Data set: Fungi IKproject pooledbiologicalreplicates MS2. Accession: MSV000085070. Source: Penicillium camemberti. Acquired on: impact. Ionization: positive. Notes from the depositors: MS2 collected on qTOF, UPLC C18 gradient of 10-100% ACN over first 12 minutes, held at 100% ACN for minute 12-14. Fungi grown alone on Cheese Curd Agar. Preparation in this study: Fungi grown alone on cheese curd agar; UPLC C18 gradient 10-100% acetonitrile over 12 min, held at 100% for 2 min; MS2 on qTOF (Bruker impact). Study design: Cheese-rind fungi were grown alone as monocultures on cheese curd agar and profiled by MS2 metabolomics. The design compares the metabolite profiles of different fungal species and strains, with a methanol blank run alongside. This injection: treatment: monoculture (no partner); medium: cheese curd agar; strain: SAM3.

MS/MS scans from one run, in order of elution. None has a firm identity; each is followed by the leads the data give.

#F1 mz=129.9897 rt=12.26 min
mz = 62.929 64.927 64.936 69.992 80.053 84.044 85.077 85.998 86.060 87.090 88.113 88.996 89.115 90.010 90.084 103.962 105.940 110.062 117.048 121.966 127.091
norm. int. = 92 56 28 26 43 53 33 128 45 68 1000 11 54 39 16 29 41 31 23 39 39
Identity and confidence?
No formula scored well. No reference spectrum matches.

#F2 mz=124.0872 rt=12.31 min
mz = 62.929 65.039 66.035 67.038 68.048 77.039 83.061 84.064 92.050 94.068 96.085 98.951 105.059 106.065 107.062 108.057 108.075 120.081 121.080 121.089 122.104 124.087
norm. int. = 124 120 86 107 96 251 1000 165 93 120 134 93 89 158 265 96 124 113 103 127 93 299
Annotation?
Ion formula C6H10N3+; adduct and structure open.

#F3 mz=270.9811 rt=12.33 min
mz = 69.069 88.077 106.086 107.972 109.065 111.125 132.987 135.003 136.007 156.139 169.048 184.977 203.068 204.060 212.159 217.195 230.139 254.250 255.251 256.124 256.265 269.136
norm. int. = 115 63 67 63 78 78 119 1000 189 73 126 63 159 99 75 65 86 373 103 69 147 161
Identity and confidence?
Low-mass fragments fit 69.069 C5H9+. No formula scored well. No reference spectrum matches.

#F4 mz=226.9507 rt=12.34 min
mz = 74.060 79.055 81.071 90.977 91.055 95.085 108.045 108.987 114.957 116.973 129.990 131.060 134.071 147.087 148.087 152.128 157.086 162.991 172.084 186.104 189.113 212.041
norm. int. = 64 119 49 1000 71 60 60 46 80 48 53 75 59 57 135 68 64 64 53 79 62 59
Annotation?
Probably not a sample metabolite as such: salt cluster ion, C3HO4F3Na3+. A better scan would help confirm this. Confidence 0.94.

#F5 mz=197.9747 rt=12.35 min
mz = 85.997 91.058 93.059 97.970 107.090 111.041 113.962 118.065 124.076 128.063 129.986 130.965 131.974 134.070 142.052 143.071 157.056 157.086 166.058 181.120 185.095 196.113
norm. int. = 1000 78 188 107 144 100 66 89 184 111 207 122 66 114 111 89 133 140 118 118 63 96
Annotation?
No formula scored well. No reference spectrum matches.

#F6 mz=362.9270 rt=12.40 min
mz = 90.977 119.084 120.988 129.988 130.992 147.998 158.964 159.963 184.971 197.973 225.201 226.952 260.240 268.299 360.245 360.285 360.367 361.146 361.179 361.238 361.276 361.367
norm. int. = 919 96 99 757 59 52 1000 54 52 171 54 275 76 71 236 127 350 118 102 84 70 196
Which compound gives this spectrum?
Likely inorganic or metal-containing ion. Confidence 0.80.

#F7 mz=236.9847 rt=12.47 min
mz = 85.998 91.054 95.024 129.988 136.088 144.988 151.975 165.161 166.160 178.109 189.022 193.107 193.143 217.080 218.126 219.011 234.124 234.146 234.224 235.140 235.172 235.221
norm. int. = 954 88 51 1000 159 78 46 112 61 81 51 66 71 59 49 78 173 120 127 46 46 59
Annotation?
No formula scored well. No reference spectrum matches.

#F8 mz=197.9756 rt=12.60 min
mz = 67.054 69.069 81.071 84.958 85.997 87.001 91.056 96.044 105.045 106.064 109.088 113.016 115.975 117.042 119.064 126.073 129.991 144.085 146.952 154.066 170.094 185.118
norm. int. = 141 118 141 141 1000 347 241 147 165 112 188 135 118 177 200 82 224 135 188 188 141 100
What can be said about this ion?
No formula scored well. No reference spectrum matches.

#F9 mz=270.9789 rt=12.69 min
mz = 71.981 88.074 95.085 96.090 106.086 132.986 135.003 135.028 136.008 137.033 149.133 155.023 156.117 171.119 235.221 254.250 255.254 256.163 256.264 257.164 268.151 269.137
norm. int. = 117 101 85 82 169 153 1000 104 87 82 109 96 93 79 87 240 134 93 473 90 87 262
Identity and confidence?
No formula scored well. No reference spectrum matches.

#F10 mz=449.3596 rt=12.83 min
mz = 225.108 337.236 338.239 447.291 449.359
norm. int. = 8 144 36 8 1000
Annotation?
C26H50NaO4+; most likely C26H50O4 as [M+Na]+. No structure assigned. Confidence 0.78.
Possible structures for C26H50O4 [M+Na]+ (probability): Dioctyl sebacate, CCCCCCCCOC(=O)CCCCCCCCC(=O)OCCCCCCCC: 30%; bis (2ethylhexyl) sebacate, CCCCC(CC)COC(=O)CCCCCCCCC(=O)OCC(CC)CCCC: 11%; dioctan-2-yl decanedioate, CCCCCCC(C)OC(=O)CCCCCCCCC(=O)OC(C)CCCCCC: 8%; other: 51%

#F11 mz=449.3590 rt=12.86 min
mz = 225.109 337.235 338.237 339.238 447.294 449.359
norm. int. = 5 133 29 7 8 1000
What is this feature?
C26H50NaO4+; most likely C26H50O4 as [M+Na]+. No structure assigned. Likely class: Fatty Acyls. Confidence 0.76.
Possible structures for C26H50O4 [M+Na]+ (probability): Dioctyl sebacate, CCCCCCCCOC(=O)CCCCCCCCC(=O)OCCCCCCCC: 30%; bis (2ethylhexyl) sebacate, CCCCC(CC)COC(=O)CCCCCCCCC(=O)OCC(CC)CCCC: 7%; dioctan-2-yl decanedioate, CCCCCCC(C)OC(=O)CCCCCCCCC(=O)OC(C)CCCCCC: 5%; other: 58%

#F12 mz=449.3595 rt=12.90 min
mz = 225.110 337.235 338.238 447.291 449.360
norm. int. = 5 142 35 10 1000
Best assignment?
C26H50NaO4+; most likely C26H50O4 as [M+Na]+. No structure assigned. Likely class: Fatty Acyls. Confidence 0.78.
Possible structures for C26H50O4 [M+Na]+ (probability): Dioctyl sebacate, CCCCCCCCOC(=O)CCCCCCCCC(=O)OCCCCCCCC: 30%; bis (2ethylhexyl) sebacate, CCCCC(CC)COC(=O)CCCCCCCCC(=O)OCC(CC)CCCC: 10%; dioctan-2-yl decanedioate, CCCCCCC(C)OC(=O)CCCCCCCCC(=O)OC(C)CCCCCC: 8%; other: 52%

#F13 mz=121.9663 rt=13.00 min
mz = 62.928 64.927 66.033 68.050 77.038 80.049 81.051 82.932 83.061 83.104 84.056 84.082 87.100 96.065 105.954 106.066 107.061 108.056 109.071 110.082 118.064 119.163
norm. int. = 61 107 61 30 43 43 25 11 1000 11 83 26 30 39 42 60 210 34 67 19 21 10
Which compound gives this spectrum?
Likely inorganic or metal-containing ion. A better scan would help confirm this. Confidence 0.77.

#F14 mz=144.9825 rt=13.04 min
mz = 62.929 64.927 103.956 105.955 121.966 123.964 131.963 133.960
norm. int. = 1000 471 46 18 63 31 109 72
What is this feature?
Likely inorganic or metal-containing ion. Confidence 0.80.

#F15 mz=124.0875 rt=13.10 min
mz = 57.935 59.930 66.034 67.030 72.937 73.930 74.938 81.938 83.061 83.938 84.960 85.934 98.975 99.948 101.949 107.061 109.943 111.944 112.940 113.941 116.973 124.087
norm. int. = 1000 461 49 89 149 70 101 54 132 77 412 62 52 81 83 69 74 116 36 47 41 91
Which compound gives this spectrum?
Ion formula C6H10N3+; adduct and structure open. A better scan would help confirm this. Some main peaks are unassigned, so the spectrum may be mixed.
